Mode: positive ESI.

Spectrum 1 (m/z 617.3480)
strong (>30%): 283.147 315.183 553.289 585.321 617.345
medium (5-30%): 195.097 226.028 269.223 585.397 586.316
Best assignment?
Losses from the precursor: CH4O to 585.321. Retention time: 3.0 min.

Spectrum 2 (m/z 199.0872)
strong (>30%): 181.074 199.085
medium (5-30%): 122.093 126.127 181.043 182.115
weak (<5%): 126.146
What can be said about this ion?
Ion formula probably C12H11N2O+. A better scan would help confirm this. Retention time: 1.8 min.

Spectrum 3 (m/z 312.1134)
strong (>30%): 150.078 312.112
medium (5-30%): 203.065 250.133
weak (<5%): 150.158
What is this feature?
Unassigned. Retention time: 1.6 min.

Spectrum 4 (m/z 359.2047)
strong (>30%): 177.086 [C6H13N2O4+] 207.101 283.151 [C11H19N6O3+]
medium (5-30%): 178.097 [C9H12N3O+] 207.141 208.099 342.334
weak (<5%): 207.171 286.288 342.359
Best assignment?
Composition C14H27N6O5+; not identified further. Retention time: 5.5 min.
Ranked candidates for C14H28N6O6 [M+H-H2O]+: COCN(CO)c1nc(N(COC)COC)nc(N(COC)COC)n1: 0.30 | other: 0.70

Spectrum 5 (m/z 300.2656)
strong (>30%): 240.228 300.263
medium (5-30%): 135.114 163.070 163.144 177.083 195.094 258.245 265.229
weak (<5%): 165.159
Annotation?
Ion formula probably C16H34N3O2+. Retention time: 3.3 min.

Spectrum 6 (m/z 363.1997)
strong (>30%): 163.072 225.110 [C10H15N3O3+•]
medium (5-30%): 195.096 [C6H15N2O5+] 207.100 [C10H13N3O2+•] 226.112 239.125 [C11H17N3O3+•] 240.125 254.116 255.112 301.163
Annotation?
Likely formula C13H26N6O6 ([M+H]+, ion C13H27N6O6+). Retention time: 2.2 min.
Ranked candidates for C13H26N6O6 [M+H]+: COCN(CO)c1nc(N(CO)COC)nc(N(COC)COC)n1: 0.51 | COCN(COC)c1nc(N(CO)CO)nc(N(COC)COC)n1: 0.08 | other: 0.41

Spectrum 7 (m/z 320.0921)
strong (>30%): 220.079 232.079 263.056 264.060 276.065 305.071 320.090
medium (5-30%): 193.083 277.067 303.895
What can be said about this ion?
Composition C19H14NO4+; not identified further. A better scan would help confirm this. Much of the strong signal is not assigned to this ion. Retention time: 4.0 min.

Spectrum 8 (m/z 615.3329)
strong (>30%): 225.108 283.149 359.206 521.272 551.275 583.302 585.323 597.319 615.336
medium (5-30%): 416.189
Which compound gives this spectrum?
Tentative formulas, best first: C37H42F3N4O+ 0.89. If right, neutral C37H41F3N4O, [M+H]+. Assuming C37H42F3N4O+: peaks explained: 597.319 C37H40F3N4+, 585.323 C36H40F3N4+, 583.302 C36H38F3N4+. Losses from the precursor: H2O to 597.319, CH2O to 585.323, CH4O to 583.302. Retention time: 3.0 min.

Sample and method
Sample origin: Salinispora vitiensis
MS platform: 6520 Quadrupole Time-of-Flight LC/MS
Sample metadata: strain: CNS_801; medium: A1 medium; setting: isolation site: Fiji; time: day 12; extract: ethyl acetate
Study: Salinispora chemotyping project
Keywords: salinispora
